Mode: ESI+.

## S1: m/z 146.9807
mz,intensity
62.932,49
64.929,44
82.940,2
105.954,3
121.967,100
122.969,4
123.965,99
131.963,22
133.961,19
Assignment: Reads as inorganic or metal-containing ion. Estimated probability 0.80. Observed at 734 s.

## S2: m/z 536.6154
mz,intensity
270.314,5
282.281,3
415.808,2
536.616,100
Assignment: Ion formula probably C37H78N+. Observed at 748 s.

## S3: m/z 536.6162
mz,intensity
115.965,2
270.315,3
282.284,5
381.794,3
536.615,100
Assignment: Ion formula probably C37H78N+. This scan alone may not settle the call. Observed at 751 s.

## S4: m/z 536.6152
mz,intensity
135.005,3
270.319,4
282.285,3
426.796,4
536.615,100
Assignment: Ion formula probably C37H78N+. This scan alone may not settle the call. Observed at 753 s.

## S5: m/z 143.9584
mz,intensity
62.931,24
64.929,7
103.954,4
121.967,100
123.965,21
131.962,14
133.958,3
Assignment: Reads as inorganic or metal-containing ion. Estimated probability 0.80. Observed at 755 s.

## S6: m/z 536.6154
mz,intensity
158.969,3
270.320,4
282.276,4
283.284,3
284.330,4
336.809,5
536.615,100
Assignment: Ion formula probably C37H78N+. This scan alone may not settle the call. Observed at 757 s.

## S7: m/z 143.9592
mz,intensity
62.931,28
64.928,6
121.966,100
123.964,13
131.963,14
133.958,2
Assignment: Reads as inorganic or metal-containing ion. Estimated probability 0.80. Observed at 758 s.

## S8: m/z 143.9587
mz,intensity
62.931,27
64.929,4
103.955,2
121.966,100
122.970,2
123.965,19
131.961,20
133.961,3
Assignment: Reads as inorganic or metal-containing ion. Estimated probability 0.80. Observed at 762 s.

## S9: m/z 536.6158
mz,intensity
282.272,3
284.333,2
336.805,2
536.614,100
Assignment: Ion formula probably C37H78N+. Observed at 762 s.

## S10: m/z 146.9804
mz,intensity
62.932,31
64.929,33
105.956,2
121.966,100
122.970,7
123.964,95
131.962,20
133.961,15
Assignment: Reads as inorganic or metal-containing ion. Estimated probability 0.80. Observed at 765 s.

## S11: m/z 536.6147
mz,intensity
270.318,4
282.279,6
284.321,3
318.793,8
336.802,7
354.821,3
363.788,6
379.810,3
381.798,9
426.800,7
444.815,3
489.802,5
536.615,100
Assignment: Reads as inorganic or metal-containing ion. Estimated probability 0.80. Observed at 783 s.

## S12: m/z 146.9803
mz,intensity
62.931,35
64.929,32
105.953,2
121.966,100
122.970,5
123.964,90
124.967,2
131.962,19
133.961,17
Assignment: Reads as inorganic or metal-containing ion. Estimated probability 0.80. Observed at 788 s.

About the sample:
Source given for the study: food metagenome
Mass spectrometer: maXis
Setting: solid material, frozen
Method: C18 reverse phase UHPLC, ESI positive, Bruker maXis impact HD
Food category: food_source_complex
Extract: ethanol-water (19:1)
Material: Infant_formula_NFS
Project: GFOP - Food - Beverage - Data set 1
MassIVE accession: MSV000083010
